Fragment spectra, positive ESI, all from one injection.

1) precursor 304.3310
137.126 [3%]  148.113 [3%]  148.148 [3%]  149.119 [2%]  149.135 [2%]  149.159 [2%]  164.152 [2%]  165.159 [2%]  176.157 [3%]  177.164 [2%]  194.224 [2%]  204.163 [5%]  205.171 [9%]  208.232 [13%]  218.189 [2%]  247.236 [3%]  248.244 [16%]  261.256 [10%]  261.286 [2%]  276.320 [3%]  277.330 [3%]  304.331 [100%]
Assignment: Unassigned. RT = 3.3 min

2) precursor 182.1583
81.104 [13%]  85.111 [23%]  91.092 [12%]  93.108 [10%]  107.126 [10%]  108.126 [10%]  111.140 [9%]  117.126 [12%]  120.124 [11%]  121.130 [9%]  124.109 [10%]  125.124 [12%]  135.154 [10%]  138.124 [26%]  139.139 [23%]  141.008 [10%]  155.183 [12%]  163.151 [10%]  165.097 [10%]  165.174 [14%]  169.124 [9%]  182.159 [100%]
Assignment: Losses from the precursor: C2H5NO2 to 107.126. RT = 3.3 min

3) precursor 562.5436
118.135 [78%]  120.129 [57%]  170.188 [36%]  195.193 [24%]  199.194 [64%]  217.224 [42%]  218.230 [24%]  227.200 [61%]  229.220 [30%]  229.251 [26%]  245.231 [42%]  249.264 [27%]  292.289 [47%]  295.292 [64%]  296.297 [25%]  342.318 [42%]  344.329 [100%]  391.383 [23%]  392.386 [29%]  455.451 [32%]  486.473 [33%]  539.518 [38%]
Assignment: Fragments with one fitting formula: 118.135 C5H16N3+. RT = 3.3 min

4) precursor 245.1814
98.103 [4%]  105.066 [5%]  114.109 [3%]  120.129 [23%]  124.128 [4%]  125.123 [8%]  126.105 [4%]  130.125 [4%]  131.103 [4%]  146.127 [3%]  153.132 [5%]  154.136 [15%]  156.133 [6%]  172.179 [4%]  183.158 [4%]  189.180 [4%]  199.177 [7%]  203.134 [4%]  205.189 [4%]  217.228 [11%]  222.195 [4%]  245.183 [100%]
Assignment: Losses from the precursor: C3H6 to 203.134. Fragments with one fitting formula: 172.179 C9H22N3+. RT = 3.3 min

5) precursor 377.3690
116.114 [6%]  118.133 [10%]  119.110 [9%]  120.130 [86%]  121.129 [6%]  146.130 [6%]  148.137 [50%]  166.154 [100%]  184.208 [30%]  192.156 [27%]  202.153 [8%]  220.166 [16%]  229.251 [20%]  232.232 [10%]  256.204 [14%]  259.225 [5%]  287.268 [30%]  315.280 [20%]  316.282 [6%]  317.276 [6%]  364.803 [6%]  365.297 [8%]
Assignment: Fragments with one fitting formula: 146.130 C6H16N3O+, 118.133 C5H16N3+. RT = 3.4 min

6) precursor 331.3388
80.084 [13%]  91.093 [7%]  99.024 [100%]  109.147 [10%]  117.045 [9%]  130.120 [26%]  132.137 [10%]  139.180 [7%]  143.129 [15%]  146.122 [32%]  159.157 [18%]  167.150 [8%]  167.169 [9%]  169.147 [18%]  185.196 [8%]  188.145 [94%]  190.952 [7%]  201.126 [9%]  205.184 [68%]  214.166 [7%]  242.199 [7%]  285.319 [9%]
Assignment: Fragments with one fitting formula: 132.137 C7H18NO+. RT = 3.5 min

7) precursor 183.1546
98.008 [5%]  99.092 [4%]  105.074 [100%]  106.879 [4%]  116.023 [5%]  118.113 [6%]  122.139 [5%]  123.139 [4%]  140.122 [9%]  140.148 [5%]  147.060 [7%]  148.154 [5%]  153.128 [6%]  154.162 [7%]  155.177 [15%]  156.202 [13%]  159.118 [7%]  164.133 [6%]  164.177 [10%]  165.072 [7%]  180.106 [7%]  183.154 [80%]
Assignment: Unassigned. RT = 3.6 min

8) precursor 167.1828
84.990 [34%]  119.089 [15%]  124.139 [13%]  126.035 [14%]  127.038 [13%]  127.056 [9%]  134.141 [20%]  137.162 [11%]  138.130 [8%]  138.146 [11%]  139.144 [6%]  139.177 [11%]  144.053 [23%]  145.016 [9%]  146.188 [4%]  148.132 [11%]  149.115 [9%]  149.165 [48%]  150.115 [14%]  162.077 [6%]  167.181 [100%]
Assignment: Not annotated. RT = 3.8 min

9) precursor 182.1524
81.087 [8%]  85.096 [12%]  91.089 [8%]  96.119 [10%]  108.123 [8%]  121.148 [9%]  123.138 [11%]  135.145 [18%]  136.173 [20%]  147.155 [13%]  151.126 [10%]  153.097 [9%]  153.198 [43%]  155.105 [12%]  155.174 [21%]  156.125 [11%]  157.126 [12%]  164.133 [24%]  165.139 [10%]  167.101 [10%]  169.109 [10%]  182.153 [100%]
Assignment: Losses from the precursor: C3H9NO2 to 91.089. RT = 3.9 min

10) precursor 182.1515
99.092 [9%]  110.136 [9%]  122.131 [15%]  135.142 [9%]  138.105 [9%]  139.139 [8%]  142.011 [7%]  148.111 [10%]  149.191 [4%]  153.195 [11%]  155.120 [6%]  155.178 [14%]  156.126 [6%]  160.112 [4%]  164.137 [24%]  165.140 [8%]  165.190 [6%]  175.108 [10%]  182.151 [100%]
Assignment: Losses from the precursor: C2H4O2 to 122.131. RT = 3.9 min

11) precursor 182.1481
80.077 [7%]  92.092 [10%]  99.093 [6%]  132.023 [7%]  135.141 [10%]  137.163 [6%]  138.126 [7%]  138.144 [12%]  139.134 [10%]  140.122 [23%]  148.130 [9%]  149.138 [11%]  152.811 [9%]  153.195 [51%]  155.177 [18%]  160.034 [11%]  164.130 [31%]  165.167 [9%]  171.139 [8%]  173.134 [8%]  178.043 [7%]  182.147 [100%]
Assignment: Unknown. RT = 4.2 min

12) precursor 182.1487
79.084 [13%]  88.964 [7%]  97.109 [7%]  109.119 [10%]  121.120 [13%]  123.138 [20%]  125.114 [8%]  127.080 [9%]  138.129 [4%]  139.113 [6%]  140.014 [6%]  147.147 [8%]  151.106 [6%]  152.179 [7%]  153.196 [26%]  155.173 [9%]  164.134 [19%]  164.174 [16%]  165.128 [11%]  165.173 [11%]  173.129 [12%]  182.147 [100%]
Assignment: Losses from the precursor: CH5N to 151.106. Fragments with one fitting formula: 151.106 C5H15N2O3+. RT = 4.2 min

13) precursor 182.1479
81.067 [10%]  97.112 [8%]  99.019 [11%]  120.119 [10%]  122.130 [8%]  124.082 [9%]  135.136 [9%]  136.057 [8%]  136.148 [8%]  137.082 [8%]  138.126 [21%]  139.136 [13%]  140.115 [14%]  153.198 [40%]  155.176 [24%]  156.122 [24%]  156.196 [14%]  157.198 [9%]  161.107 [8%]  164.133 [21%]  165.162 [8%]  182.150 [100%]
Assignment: Unassigned. RT = 4.3 min

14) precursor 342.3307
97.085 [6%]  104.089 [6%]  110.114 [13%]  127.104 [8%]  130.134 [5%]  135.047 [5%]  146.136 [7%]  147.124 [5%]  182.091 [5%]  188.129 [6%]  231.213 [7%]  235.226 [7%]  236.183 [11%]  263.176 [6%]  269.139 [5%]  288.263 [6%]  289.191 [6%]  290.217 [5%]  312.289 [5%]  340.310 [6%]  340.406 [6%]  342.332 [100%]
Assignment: Fragments with one fitting formula: 130.134 C6H16N3+. RT = 4.3 min

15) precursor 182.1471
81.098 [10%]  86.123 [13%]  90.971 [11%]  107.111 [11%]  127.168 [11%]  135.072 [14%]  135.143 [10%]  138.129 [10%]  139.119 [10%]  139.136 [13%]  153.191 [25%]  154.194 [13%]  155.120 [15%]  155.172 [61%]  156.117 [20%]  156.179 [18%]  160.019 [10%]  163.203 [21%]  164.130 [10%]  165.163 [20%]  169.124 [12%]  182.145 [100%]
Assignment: No annotation. RT = 4.3 min

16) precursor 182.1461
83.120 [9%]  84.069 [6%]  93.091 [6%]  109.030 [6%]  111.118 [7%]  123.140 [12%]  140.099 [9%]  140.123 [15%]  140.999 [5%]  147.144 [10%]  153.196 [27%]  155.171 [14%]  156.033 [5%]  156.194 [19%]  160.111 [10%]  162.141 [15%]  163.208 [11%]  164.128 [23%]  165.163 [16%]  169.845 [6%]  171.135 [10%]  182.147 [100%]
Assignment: Losses from the precursor: C3H6 to 140.099. RT = 4.4 min

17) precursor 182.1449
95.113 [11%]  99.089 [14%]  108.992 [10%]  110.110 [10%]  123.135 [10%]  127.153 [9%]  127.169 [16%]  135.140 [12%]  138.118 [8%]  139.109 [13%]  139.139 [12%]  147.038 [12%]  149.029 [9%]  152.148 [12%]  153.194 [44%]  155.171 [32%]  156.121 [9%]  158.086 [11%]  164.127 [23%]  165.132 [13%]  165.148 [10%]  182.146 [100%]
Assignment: Losses from the precursor: HNCO to 139.139. RT = 4.5 min

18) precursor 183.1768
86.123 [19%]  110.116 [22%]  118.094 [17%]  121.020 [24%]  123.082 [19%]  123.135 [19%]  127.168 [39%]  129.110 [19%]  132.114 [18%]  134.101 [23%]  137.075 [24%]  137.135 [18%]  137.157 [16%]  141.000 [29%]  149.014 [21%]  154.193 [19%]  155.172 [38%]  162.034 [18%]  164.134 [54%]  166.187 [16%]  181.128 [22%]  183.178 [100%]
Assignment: Losses from the precursor: C2H6O to 137.135. RT = 4.5 min

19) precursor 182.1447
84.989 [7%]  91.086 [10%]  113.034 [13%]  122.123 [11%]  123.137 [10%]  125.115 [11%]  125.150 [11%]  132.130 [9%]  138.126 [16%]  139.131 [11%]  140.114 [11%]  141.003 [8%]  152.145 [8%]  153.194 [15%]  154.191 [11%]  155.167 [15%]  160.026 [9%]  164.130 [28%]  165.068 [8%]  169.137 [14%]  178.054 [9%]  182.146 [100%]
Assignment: Losses from the precursor: C2H4O2 to 122.123. RT = 4.5 min

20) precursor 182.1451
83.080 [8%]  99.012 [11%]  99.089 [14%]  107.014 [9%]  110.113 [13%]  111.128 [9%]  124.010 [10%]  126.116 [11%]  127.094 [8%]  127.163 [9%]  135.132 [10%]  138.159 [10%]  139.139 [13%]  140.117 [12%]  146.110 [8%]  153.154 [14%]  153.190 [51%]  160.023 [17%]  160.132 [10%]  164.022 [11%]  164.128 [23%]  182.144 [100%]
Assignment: Losses from the precursor: HNCO to 139.139. RT = 4.6 min

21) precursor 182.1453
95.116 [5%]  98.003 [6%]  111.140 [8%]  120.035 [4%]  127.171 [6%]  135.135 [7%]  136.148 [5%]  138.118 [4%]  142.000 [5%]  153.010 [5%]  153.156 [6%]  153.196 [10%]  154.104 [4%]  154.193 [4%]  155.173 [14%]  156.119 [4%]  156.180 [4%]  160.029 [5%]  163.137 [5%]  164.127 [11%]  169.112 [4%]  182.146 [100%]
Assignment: Unassigned. RT = 4.6 min

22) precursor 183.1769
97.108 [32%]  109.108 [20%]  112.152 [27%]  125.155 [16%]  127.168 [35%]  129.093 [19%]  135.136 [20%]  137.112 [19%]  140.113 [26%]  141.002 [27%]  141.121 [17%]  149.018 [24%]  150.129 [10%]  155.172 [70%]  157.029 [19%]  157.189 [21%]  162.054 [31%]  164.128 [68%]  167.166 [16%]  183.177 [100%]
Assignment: Unassigned. RT = 4.6 min

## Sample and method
Species: Citrobacter freundii
Mass spectrometer: maXis 4G
This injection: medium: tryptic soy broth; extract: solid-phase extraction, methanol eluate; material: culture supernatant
Project: AMG Bloom Attack
Repository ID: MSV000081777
